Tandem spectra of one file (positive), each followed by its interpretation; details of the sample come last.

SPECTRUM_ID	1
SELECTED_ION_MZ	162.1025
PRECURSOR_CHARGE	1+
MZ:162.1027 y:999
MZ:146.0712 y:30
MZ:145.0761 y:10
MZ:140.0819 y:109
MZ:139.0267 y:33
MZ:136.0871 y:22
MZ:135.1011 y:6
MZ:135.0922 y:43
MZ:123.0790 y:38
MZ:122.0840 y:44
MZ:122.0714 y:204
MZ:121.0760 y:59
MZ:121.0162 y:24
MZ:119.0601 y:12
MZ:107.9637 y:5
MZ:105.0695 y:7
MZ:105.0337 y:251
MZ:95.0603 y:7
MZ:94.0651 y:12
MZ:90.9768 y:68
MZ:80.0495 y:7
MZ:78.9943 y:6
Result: C9H12N3+; most likely C9H11N3 as [M+H]+. No structure assigned. Retention 6.6 min.

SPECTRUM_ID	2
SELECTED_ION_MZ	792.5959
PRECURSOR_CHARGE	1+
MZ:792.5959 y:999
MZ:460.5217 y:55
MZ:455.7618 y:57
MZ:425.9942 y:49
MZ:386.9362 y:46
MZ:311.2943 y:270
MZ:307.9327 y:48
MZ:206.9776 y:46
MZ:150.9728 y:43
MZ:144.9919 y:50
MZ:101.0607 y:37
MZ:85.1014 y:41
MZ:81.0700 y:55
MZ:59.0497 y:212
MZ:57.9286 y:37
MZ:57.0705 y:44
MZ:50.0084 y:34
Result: C44H83NNaO9+; most likely C44H83NO9 as [M+Na]+. No structure assigned. This scan alone may not settle the call. Retention 6.7 min.
Peak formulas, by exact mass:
  792.5959 = precursor
  311.2943 = C20H39O2+
  206.9776 = C5H3O9+
  101.0607 = C5H9O2+
  85.1014 = C6H13+
  81.0700 = C6H9+
  59.0497 = C3H7O+
  57.0705 = C4H9+

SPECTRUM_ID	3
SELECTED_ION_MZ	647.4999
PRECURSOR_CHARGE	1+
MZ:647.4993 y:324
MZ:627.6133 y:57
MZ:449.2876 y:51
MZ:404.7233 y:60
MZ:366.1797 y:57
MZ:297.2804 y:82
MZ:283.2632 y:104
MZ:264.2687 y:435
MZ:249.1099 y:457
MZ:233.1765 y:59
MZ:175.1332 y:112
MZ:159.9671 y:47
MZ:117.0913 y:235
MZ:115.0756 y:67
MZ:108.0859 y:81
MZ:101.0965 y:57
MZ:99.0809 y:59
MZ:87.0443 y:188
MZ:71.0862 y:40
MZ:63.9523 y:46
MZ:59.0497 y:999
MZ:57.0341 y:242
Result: Fragments with one fitting formula: 101.0965 C6H13O+, 99.0809 C6H11O+, 87.0443 C4H7O2+, 59.0497 C3H7O+, 57.0341 C3H5O+. Candidate ion formulas, none certain: C38H67N2O6+ (score 0.23, explains 84%). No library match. Retention 6.8 min.

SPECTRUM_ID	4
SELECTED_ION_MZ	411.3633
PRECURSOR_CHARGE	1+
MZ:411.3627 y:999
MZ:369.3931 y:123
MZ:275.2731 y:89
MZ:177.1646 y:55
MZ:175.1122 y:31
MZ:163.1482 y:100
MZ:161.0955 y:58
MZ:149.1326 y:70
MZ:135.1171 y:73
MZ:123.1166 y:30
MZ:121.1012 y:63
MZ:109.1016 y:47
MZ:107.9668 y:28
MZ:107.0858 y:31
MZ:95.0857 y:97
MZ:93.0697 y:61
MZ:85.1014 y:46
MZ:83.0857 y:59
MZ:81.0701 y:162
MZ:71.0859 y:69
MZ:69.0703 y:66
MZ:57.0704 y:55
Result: C29H47O+; most likely C29H46O as [M+H]+. No structure assigned. Class: Steroids and steroid derivatives. This scan alone may not settle the call. Retention 6.7 min.
Ranked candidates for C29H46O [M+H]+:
  0.16 CCC(CCC(C)C1CCC2C3CC=C4CC(=O)C=CC4(C)C3CCC12C)C(C)C
  0.09 Stigmasta-3,5-dien-7-one, CCC(CCC(C)C1CCC2C3C(=O)C=C4C=CCCC4(C)C3CCC12C)C(C)C
  0.03 CCC(CCC(C)C1CCC2C3CC(=O)C4=CC=CCC4(C)C3CCC12C)C(C)C
  0.72 not listed
Peak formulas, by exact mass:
  411.3627 = precursor
  275.2731 = C20H35+
  177.1646 = C13H21+
  175.1122 = C12H15O+
  163.1482 = C12H19+
  161.0955 = C11H13O+
  149.1326 = C11H17+
  135.1171 = C10H15+
  123.1166 = C9H15+
  121.1012 = C9H13+
  109.1016 = C8H13+
  107.0858 = C8H11+
  95.0857 = C7H11+
  93.0697 = C7H9+
  85.1014 = C6H13+
  83.0857 = C6H11+
  81.0701 = C6H9+
  71.0859 = C5H11+
  69.0703 = C5H9+
  57.0704 = C4H9+

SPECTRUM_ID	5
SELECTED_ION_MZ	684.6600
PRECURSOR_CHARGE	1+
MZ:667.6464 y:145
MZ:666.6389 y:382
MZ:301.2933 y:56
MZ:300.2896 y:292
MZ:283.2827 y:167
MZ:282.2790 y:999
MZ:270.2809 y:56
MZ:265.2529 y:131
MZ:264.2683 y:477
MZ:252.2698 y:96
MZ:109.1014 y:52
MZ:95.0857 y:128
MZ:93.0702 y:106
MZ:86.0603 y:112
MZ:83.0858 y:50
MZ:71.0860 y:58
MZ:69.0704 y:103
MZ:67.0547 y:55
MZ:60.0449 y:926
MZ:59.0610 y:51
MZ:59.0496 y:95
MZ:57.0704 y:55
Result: Fragments with one fitting formula: 109.1014 C8H13+, 95.0857 C7H11+, 93.0702 C7H9+, 86.0603 C4H8NO+, 71.0860 C5H11+, 69.0704 C5H9+, 67.0547 C5H7+, 60.0449 C2H6NO+, 59.0610 C2H7N2+, 59.0496 C3H7O+, 57.0704 C4H9+. No formula scored well. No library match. Retention 6.8 min.

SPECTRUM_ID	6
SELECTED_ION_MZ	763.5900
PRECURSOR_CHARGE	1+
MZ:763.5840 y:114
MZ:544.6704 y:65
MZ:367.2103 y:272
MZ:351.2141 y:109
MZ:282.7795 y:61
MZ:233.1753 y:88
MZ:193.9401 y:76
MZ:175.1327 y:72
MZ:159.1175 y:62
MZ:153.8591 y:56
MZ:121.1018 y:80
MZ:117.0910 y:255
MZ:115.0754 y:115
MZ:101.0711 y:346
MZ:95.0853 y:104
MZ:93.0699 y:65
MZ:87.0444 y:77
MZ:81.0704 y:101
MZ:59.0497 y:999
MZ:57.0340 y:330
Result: Fragments with one fitting formula: 159.1175 C12H15+, 121.1018 C9H13+, 101.0711 C4H9N2O+, 95.0853 C7H11+, 93.0699 C7H9+, 87.0444 C4H7O2+, 81.0704 C6H9+, 59.0497 C3H7O+, 57.0340 C3H5O+. No formula scored well. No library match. Retention 6.8 min.

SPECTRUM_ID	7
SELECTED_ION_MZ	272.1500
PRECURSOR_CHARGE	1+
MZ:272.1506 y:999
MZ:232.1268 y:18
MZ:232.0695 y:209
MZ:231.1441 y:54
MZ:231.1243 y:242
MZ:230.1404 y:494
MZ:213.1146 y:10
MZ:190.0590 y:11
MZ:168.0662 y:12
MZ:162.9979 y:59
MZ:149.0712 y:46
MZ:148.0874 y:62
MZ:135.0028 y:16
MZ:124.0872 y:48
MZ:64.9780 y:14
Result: Tentative composition C14H18N5O+. This ion alone may not settle the call. Retention 6.8 min.
Peak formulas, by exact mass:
  272.1506 = precursor
  231.1243 = C12H15N4O+
  230.1404 = C12H16N5+
  149.0712 = C8H9N2O+
  148.0874 = C8H10N3+
  124.0872 = C6H10N3+

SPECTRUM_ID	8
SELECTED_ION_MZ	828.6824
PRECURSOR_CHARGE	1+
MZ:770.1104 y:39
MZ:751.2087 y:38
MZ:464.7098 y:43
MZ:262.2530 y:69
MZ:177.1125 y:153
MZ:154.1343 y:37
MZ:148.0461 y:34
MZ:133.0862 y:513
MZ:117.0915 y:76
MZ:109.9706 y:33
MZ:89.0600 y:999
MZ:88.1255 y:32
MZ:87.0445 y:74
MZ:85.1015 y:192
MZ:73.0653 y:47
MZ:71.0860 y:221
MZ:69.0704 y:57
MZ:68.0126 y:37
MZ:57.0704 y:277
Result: Tentative composition C44H94NO12+. Retention 6.6 min.
Ranked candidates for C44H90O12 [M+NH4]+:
  0.17 CCCCCCCCCCCCCCCCCCCCCCOCCOCCOCCOCCOCCOCCOCCOCCOCCOCCOCCO (in silico)
  0.83 not listed
Peak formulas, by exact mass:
  262.2530 = C18H32N+
  117.0915 = C6H13O2+
  87.0445 = C4H7O2+
  85.1015 = C6H13+
  73.0653 = C4H9O+
  71.0860 = C5H11+
  69.0704 = C5H9+
  57.0704 = C4H9+

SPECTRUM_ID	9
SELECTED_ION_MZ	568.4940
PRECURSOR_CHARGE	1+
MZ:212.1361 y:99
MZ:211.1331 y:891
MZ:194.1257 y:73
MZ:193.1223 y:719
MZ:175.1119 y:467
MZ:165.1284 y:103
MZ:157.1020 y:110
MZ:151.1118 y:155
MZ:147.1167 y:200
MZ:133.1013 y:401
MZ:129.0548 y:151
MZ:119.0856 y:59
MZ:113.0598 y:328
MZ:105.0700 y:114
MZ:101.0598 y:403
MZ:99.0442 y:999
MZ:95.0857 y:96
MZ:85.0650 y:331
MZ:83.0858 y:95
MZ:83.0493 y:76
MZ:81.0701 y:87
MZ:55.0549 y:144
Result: Candidate ion formulas, none certain: C34H66NO5+ (score 0.81, explains 97%). Top candidate: [M+NH4]+ of C34H62O5. Under C34H66NO5+: peaks explained: 211.1331 C12H19O3+, 193.1223 C12H17O2+, 175.1119 C12H15O+, 165.1284 C11H17O+, 157.1020 C12H13+, 151.1118 C10H15O+, 147.1167 C11H15+, 133.1013 C10H13+, 129.0548 C6H9O3+, 119.0856 C9H11+, 113.0598 C6H9O2+, 105.0700 C8H9+, 101.0598 C5H9O2+, 99.0442 C5H7O2+, 95.0857 C7H11+, 85.0650 C5H9O+, 83.0858 C6H11+, 83.0493 C5H7O+, 81.0701 C6H9+, 55.0549 C4H7+. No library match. Retention 6.6 min.

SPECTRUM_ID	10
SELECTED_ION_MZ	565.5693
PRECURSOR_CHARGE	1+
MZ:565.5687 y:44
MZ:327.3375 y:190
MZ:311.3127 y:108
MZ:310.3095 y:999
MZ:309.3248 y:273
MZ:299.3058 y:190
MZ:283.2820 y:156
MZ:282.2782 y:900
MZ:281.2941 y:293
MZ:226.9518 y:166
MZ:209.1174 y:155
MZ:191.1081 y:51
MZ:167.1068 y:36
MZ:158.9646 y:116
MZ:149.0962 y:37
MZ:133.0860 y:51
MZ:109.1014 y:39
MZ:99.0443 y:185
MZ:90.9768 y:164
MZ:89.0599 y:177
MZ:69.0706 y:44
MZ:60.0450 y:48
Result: Likely N-[2-(hexadecanoylamino)ethyl]octadecanamide, CCCCCCCCCCCCCCCCCC(=O)NCCNC(=O)CCCCCCCCCCCCCCC or a close isomer (C36H72N2O2, [M+H]+). Retention 6.6 min.
Ranked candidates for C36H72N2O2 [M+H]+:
  0.71 N-[2-(hexadecanoylamino)ethyl]octadecanamide, CCCCCCCCCCCCCCCCCC(=O)NCCNC(=O)CCCCCCCCCCCCCCC
  0.29 not listed
Peak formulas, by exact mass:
  565.5687 = precursor
  327.3375 = C20H43N2O+
  310.3095 = C20H40NO+
  299.3058 = C18H39N2O+
  282.2782 = C18H36NO+
  281.2941 = C18H37N2+
  99.0443 = C5H7O2+
  69.0706 = C5H9+
  60.0450 = C2H6NO+

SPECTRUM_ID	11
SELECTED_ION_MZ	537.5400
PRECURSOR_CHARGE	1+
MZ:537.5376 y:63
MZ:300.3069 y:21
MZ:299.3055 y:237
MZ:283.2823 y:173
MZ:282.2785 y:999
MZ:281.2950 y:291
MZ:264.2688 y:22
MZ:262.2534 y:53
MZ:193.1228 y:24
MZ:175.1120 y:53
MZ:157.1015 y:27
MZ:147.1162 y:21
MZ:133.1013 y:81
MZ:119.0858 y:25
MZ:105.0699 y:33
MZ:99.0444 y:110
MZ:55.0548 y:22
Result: Likely N-[2-(hexadecanoylamino)ethyl]hexadecanamide, CCCCCCCCCCCCCCCC(=O)NCCNC(=O)CCCCCCCCCCCCCCC or a close isomer (C34H68N2O2, [M+H]+). Class: Fatty Acyls. Retention 6.7 min.
Ranked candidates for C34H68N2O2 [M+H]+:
  0.70 N-[2-(hexadecanoylamino)ethyl]hexadecanamide, CCCCCCCCCCCCCCCC(=O)NCCNC(=O)CCCCCCCCCCCCCCC
  0.30 not listed
Peak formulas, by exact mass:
  537.5376 = precursor
  299.3055 = C18H39N2O+
  282.2785 = C18H36NO+
  281.2950 = C18H37N2+
  262.2534 = C18H32N+
  175.1120 = C12H15O+
  133.1013 = C10H13+
  99.0444 = C5H7O2+

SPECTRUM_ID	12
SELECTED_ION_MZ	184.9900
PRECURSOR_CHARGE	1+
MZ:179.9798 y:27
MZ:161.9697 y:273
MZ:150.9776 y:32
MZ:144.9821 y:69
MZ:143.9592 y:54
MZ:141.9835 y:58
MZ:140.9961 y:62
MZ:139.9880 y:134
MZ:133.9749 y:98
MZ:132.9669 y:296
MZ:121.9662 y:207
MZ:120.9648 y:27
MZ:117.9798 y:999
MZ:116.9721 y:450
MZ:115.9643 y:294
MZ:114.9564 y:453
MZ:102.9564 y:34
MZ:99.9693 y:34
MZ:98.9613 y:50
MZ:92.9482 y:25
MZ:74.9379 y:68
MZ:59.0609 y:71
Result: Likely inorganic or metal-containing ion. Retention 6.7 min.

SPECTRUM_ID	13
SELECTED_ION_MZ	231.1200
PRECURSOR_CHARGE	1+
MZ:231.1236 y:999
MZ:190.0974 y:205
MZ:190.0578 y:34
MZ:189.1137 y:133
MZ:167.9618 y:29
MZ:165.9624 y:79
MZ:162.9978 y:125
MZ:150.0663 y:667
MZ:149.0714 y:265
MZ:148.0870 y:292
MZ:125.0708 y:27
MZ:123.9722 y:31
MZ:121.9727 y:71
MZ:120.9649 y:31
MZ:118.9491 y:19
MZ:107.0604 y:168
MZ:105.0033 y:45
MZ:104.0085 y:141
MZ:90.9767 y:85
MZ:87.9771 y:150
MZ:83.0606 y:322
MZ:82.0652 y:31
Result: Fragments with one fitting formula: 107.0604 C6H7N2+, 83.0606 C4H7N2+. No formula scored well. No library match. Retention 6.8 min.

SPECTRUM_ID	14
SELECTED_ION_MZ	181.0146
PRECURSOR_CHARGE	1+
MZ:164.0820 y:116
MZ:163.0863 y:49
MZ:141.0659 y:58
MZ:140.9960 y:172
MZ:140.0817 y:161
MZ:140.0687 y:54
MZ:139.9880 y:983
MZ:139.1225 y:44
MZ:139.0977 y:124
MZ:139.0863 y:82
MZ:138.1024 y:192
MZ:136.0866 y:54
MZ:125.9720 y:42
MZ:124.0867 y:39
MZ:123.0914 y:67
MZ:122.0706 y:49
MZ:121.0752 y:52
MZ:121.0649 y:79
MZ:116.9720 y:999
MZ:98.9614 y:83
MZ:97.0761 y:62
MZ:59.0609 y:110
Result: Likely nickel adduct ion: NiC6H9N3+. Retention 6.9 min.

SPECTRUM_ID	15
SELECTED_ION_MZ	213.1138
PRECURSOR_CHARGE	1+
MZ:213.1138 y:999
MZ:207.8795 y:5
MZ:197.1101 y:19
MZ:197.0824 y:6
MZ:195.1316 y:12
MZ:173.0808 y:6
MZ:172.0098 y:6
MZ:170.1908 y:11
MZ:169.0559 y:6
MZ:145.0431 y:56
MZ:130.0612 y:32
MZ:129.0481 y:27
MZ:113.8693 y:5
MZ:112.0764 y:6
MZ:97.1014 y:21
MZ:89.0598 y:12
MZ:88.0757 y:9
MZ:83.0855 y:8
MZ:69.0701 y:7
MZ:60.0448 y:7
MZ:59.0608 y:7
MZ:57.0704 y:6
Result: Tentative composition C12H13N4+. This ion alone may not settle the call. Retention 6.6 min.

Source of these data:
Sample origin: Homo sapiens
Acquired on: Q Exactive
This injection: extract: ethanol-water (9:1); material: feces; method: C18 reverse phase, positive ESI, Q Exactive; time: day 7
MassIVE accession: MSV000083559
